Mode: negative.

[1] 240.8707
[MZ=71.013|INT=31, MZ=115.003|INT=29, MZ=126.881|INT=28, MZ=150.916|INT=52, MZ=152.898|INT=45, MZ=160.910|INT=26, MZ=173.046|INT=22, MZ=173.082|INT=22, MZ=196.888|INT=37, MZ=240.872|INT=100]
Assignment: Likely inorganic or metal-containing ion. Confidence 0.65. The spectrum may be mixed. Retention 2.6 min. Energy setting: 40.

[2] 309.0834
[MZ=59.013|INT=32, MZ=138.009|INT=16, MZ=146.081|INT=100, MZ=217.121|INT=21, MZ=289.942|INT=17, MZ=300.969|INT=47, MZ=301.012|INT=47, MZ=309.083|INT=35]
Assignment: No confident match or formula. The spectrum may be mixed. Retention 2.1 min. Energy setting: 40.

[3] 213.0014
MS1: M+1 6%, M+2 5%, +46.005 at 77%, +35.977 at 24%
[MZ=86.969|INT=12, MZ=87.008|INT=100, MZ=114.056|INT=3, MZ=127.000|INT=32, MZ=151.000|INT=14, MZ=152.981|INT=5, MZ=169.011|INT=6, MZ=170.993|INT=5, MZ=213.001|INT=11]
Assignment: Likely Citric acid, O=C(O)CC(O)(CC(=O)O)C(=O)O (C6H8O7, [M+Na-2H]-). Class: Carboxylic acids and derivatives. Another ion of the same compound would help confirm this. Confidence 0.84. Retention 2.3 min. Energy setting: 40.
Peak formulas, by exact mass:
  m/z 86.969 NaO4-
  m/z 87.008 C3H3O3-
  m/z 127.000 C3H4NaO4- (loss of C3H2O3)
  m/z 151.000 C5H4NaO4- (loss of CH2O3)
  m/z 169.011 C5H6NaO5- (loss of CO2)
  m/z 213.001 precursor

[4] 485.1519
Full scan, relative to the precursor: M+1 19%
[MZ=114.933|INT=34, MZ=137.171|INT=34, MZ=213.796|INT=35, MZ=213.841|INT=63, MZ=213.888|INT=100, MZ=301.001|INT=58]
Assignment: Ion formula probably C18H29O15-. Much of the strong signal is not assigned to this ion. Retention 3.9 min. Energy setting: 40.

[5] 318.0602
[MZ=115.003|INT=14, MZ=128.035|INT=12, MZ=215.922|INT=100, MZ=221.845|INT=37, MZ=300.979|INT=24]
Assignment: Likely inorganic or metal-containing ion. Confidence 0.65. The spectrum may be mixed. Retention 2.6 min. Energy setting: 40.

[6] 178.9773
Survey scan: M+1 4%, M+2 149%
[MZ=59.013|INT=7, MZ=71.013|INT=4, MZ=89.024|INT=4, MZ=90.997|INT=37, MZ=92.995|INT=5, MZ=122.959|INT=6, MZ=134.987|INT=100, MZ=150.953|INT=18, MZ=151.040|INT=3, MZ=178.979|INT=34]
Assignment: Precursor loses CO2 to 134.987. Retention 4.4 min. Energy setting: 40.

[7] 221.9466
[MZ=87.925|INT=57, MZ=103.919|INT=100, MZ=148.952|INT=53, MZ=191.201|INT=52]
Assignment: Likely inorganic or metal-containing ion. Confidence 0.65. The spectrum may be mixed. Retention 2.7 min. Energy setting: 40.

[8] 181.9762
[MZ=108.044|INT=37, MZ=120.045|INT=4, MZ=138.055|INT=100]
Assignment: Unassigned. The spectrum may be mixed. Retention 4.2 min. Energy setting: 40.

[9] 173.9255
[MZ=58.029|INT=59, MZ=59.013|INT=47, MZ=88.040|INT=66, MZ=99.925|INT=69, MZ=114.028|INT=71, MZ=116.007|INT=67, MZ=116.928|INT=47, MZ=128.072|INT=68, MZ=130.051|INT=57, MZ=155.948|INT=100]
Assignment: Likely inorganic or metal-containing ion. A better scan would help confirm this. Confidence 0.78. The spectrum may be mixed. Retention 2.6 min. Energy setting: 40.

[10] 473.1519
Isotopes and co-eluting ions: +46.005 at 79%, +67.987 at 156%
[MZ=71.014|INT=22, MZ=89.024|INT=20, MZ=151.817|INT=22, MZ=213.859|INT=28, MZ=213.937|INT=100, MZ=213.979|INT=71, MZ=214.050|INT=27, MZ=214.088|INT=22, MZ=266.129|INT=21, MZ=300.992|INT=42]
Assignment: No confident match or formula. Retention 2.1 min. Energy setting: 40.

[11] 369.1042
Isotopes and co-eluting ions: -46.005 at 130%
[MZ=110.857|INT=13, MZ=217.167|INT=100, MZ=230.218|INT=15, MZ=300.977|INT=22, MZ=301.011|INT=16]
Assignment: Ion formula probably C13H21O12-. Another ion of the same compound would help confirm this. Much of the strong signal is not assigned to this ion. Retention 2.5 min. Energy setting: 40.

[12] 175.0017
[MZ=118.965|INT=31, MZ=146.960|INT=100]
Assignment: Likely inorganic or metal-containing ion. Confidence 0.80. The spectrum may be mixed. Retention 2.9 min. Energy setting: 40.

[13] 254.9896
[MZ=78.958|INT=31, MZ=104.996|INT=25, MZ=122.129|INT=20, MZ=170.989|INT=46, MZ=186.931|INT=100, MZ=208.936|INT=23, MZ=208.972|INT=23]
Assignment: Likely inorganic or metal-containing ion. Confidence 0.80. The spectrum may be mixed. Retention 4.5 min. Energy setting: 40.

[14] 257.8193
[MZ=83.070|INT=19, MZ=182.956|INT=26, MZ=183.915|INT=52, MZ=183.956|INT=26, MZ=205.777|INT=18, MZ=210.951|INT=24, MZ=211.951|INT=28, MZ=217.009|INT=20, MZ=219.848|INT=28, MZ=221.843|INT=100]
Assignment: Likely inorganic or metal-containing ion. Confidence 0.65. The spectrum may be mixed. Retention 4.1 min. Energy setting: 40.

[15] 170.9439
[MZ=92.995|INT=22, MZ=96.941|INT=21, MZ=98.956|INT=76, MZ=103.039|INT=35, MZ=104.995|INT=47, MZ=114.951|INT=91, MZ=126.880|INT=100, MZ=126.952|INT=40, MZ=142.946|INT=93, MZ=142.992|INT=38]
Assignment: Precursor loses CO2 to 126.952. The spectrum may be mixed. Retention 3.7 min. Energy setting: 40.

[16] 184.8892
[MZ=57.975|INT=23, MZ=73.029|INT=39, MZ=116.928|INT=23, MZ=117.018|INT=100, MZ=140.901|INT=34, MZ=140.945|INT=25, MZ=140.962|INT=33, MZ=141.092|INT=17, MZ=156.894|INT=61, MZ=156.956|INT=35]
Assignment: Likely inorganic or metal-containing ion. Confidence 0.80. The spectrum may be mixed. Retention 2.9 min. Energy setting: 40.

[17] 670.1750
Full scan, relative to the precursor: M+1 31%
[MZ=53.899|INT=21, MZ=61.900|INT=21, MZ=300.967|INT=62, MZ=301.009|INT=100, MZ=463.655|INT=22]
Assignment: Candidate ion formulas, none certain: C25H37NO18P- (56% of fragment height). Retention 2.0 min. Energy setting: 40.

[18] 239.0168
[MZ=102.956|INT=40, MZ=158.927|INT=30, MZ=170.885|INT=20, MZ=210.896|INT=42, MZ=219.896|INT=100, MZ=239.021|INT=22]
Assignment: Likely inorganic or metal-containing ion. Confidence 0.65. The spectrum may be mixed. Retention 2.4 min. Energy setting: 40.

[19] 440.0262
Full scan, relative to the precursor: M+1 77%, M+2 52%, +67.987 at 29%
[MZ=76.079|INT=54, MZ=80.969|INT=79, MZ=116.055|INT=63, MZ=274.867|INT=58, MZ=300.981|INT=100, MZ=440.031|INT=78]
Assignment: Likely inorganic or metal-containing ion. Confidence 0.65. Retention 2.7 min. Energy setting: 40.

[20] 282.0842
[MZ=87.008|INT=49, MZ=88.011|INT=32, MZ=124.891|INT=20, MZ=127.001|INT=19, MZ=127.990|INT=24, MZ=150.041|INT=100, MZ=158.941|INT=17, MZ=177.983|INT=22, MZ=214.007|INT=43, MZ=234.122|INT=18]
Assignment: Precursor loses C5H8O4 to 150.041. The spectrum may be mixed. Retention 2.2 min. Energy setting: 40.

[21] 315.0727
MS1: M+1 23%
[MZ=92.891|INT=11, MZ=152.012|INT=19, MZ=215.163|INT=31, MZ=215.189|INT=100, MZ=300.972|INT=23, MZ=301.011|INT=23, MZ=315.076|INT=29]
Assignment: Composition C13H15O9-; not identified further. A better scan would help confirm this. Much of the strong signal is not assigned to this ion. Retention 3.7 min. Energy setting: 40.

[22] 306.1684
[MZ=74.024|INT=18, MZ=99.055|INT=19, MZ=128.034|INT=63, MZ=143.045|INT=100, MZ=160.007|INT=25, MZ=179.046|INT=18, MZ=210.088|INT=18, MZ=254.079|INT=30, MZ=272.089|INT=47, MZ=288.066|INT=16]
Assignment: Unknown. The spectrum may be mixed. Retention 2.0 min. Energy setting: 40.

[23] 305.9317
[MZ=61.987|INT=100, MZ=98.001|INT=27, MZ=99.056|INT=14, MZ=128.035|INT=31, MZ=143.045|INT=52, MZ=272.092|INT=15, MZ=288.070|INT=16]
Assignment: No confident match or formula. The spectrum may be mixed. Retention 2.4 min. Energy setting: 40.

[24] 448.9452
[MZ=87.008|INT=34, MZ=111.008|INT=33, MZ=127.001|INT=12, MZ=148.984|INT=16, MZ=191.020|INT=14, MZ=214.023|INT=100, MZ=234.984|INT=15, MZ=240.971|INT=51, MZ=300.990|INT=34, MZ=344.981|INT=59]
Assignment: No confident match or formula. The spectrum may be mixed. Retention 2.2 min. Energy setting: 40.

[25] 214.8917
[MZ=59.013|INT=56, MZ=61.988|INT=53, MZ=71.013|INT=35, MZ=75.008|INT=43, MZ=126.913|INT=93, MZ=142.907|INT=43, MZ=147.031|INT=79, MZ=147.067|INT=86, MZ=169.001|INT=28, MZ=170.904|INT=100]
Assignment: No confident match or formula. The spectrum may be mixed. Retention 3.0 min. Energy setting: 40.

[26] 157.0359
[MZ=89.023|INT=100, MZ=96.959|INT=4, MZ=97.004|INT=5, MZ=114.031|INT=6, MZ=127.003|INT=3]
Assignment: Tentatively Allantoin, NC(=O)NC1N=C(O)N=C1O or a related isomer (C4H6N4O3, [M-H]-). Confidence 0.61. The spectrum may be mixed. Retention 4.1 min. Energy setting: 40.
Peak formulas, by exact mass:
  m/z 97.004 C3HN2O2- (loss of CH4N2O)
  m/z 114.031 C3H4N3O2- (loss of HNCO)
Candidates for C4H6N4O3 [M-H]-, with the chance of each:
  Allantoin, NC(=O)NC1N=C(O)N=C1O 0.23
  other 0.77

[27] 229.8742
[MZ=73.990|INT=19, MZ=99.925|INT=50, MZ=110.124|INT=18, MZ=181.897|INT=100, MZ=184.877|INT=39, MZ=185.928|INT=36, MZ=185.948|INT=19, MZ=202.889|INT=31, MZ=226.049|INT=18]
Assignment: Likely inorganic or metal-containing ion. Confidence 0.80. The spectrum may be mixed. Retention 4.5 min. Energy setting: 40.

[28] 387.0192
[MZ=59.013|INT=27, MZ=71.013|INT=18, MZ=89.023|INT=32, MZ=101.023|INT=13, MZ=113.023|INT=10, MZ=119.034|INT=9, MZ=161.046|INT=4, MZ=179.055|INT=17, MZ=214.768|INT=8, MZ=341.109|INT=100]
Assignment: No confident match or formula. The spectrum may be mixed. Retention 2.3 min. Energy setting: 40.

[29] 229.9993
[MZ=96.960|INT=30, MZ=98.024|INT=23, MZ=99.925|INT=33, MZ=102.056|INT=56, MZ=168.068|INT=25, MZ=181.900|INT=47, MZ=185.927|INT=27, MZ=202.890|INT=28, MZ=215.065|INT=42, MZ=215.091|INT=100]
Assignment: No confident match or formula. The spectrum may be mixed. Retention 3.0 min. Energy setting: 40.

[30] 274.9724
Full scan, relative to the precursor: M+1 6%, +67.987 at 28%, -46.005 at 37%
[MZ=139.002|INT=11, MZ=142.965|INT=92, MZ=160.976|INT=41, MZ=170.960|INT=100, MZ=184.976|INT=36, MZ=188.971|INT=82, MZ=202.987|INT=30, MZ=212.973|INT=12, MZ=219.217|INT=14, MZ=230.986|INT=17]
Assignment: Likely inorganic or metal-containing ion. Confidence 0.80. Retention 2.2 min. Energy setting: 40.

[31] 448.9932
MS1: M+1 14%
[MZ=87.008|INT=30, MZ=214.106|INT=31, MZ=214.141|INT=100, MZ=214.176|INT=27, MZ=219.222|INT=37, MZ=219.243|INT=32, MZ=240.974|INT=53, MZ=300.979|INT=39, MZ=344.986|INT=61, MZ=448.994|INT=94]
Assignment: Likely inorganic or metal-containing ion. A better scan would help confirm this. Confidence 0.78. Retention 2.3 min. Energy setting: 40.

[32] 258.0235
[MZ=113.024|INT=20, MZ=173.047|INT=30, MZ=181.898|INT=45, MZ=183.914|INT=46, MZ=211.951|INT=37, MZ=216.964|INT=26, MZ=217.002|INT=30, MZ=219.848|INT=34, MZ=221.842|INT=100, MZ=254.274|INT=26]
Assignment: Likely inorganic or metal-containing ion. Confidence 0.80. The spectrum may be mixed. Retention 2.9 min. Energy setting: 40.

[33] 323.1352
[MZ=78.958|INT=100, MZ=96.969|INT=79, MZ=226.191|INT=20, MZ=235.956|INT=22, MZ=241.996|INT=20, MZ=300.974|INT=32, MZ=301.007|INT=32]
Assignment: Likely metal adduct ion. Confidence 0.67. The spectrum may be mixed. Retention 2.0 min. Energy setting: 40.

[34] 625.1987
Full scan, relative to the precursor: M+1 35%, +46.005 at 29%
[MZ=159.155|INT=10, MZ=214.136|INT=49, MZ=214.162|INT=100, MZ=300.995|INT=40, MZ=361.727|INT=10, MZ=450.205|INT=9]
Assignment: Candidate ion formulas, none certain: C36H31F2N2O4S- (81% of fragment height). Retention 2.2 min. Energy setting: 40.

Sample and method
Organism or sample type: Triticum aestivum
Mass spectrometer: Thermo Q Exactive HF-X Orbitrap
Extract: 80% methanol
Material: grain
Method: negative polarity, C18
Strain: Zhengmai 7698
Sample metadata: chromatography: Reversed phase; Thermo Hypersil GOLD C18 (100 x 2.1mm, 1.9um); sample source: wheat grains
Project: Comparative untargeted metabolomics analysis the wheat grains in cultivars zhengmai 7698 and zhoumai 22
